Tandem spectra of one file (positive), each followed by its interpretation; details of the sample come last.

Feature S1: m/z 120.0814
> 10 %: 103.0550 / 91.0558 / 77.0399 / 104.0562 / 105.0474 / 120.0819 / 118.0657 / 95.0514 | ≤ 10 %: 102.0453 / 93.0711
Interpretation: Losses from the precursor: NH3 to 103.0550. By mass alone: 118.0657 C8H8N+, 103.0550 C8H7+. Observed at 1.6 min.

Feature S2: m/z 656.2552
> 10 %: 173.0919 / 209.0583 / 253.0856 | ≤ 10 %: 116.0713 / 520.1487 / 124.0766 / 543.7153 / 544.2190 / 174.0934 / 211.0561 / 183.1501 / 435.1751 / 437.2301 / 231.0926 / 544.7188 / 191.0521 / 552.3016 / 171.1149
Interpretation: By mass alone: 124.0766 C7H10NO+, 116.0713 C5H10NO2+. Observed at 3.8 min.

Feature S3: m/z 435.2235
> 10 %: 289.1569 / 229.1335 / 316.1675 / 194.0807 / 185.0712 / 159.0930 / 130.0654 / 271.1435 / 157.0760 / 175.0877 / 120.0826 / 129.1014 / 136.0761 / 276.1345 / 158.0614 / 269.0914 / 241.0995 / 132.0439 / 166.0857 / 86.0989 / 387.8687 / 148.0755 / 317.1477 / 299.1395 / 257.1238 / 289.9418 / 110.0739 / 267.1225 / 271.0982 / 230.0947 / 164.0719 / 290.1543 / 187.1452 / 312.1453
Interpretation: Ion formula probably C21H31N4O6+. Another ion of the same compound would help confirm this. Observed at 3.9 min.
Peak formulas, by exact mass: 130.0654: C9H8N+ | 132.0439: C6H4N4+• | 136.0761: C8H10NO+ | 148.0755: C9H10NO+ | 157.0760: C10H9N2+ | 158.0614: C10H8NO+ | 159.0930: C10H11N2+ | 164.0719: C9H10NO2+ | 166.0857: C7H10N4O+• | 175.0877: C10H11N2O+ | 185.0712: C11H9N2O+ | 187.1452: C9H19N2O2+ | 194.0807: C8H10N4O2+• | 230.0947: C14H14O3+• | 267.1225: C12H17N3O4+• | 269.0914: C12H15NO6+• | 271.0982: C16H15O4+ | 271.1435: C13H21NO5+• | 276.1345: C14H18N3O3+ | 290.1543: C20H20NO+ | 299.1395: C17H19N2O3+ | 312.1453: C15H22NO6+ | 316.1675: C17H22N3O3+ | 317.1477: C12H21N4O6+

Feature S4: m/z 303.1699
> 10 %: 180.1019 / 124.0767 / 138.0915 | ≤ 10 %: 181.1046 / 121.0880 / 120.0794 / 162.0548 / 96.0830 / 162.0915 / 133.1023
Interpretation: Ion formula probably C17H23N2O3+. Observed at 4.4 min.
Peak formulas, by exact mass: 124.0767: C7H10NO+ | 133.1023: C10H13+ | 138.0915: C8H12NO+ | 162.0548: C9H8NO2+ | 162.0915: C10H12NO+ | 180.1019: C10H14NO2+

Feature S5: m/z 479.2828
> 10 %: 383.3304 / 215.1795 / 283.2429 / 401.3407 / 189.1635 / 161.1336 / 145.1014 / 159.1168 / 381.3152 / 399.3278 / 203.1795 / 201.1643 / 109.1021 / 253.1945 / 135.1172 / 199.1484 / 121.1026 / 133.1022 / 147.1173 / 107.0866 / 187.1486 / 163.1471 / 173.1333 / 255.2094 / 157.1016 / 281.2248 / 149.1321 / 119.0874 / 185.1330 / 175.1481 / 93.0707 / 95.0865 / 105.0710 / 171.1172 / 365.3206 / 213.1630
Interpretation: Ion formula probably C27H43O5S+. Another ion of the same compound would help confirm this. Observed at 5.2 min.
Peak formulas, by exact mass: 93.0707: C7H9+ | 95.0865: C7H11+ | 105.0710: C8H9+ | 107.0866: C8H11+ | 109.1021: C8H13+ | 121.1026: C9H13+ | 133.1022: C10H13+ | 135.1172: C10H15+ | 145.1014: C11H13+ | 147.1173: C11H15+ | 157.1016: C12H13+ | 159.1168: C12H15+ | 161.1336: C12H17+ | 171.1172: C13H15+ | 173.1333: C13H17+ | 175.1481: C13H19+ | 185.1330: C14H17+ | 187.1486: C14H19+ | 199.1484: C15H19+ | 201.1643: C15H21+ | 203.1795: C15H23+ | 215.1795: C16H23+ | 283.2429: C21H31+ | 399.3278: C27H43O2+ (loss of SO3)

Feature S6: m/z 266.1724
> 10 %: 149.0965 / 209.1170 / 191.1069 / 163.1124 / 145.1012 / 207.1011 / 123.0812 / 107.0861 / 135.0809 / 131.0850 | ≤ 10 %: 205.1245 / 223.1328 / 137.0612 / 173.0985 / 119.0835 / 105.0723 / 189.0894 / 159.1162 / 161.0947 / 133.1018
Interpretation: Unassigned. Observed at 5.2 min.

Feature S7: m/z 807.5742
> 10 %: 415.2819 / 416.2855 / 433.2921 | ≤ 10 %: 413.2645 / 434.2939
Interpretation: Composition C48H80NaO8+; not identified further. Observed at 6.4 min.

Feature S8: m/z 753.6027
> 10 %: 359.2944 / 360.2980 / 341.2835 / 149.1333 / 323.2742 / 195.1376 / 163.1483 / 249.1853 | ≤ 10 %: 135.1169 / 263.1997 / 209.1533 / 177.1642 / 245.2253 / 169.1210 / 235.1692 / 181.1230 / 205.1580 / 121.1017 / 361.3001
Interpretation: Composition C48H81O6+; not identified further. Observed at 7.2 min.

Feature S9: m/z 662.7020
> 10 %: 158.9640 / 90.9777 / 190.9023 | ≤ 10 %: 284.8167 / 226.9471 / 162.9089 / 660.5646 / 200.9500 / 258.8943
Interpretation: Likely inorganic or metal-containing ion. Observed at 10.8 min.

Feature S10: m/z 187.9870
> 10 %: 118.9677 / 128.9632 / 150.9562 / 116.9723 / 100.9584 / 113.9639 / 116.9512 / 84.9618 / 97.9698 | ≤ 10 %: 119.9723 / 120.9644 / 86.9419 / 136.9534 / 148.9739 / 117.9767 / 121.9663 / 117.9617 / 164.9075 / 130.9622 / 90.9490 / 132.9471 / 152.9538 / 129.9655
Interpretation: Likely inorganic or metal-containing ion. Observed at 13.2 min.

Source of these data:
Source: Kyphosus hawaiiensis
MS platform: maXis
Preparation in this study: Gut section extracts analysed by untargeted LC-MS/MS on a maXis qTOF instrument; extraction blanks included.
Sample metadata: setting: farmed; material: gut (foregut or midgut); treatment: Gracilaria diet
Dataset: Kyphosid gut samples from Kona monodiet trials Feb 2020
Tags: fish, seaweed, digestion, metabolomics
Repository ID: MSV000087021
